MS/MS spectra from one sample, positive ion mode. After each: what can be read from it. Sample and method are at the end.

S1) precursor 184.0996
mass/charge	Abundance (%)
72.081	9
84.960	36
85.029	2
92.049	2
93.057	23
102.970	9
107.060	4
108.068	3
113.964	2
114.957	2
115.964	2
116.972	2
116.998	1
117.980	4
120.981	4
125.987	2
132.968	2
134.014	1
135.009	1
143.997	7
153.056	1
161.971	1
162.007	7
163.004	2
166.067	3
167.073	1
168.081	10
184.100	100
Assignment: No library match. Formula: undetermined. It comes off at 118 s.

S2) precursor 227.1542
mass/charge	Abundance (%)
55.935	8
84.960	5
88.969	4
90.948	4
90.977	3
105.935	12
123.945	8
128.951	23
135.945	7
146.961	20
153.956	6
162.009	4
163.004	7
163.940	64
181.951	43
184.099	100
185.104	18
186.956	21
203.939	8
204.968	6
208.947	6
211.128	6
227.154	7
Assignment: [M+H]+ of C15H18N2, probably N-Isopropyl-N-phenyl-p-phenylenediamine, CC(C)Nc1ccc(Nc2ccccc2)cc1. Some main peaks are unassigned, so the spectrum may be mixed. It comes off at 166 s.

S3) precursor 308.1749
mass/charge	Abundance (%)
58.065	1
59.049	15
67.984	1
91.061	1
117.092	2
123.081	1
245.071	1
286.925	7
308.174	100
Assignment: Best ion formula, uncertain: C19H22N3O+. Confidence 0.66. It comes off at 170 s.
Peak formulas, by exact mass: 58.065 C3H8N+; 59.049 C3H7O+; 123.081 C8H11O+; 308.174 C19H22N3O+ precursor

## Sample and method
Mass spectrometer: Q Exactive
Method: C18 RP-UHPLC, positive mode, Q Exactive
Run type: blank
Dataset: ONR HumanStudy
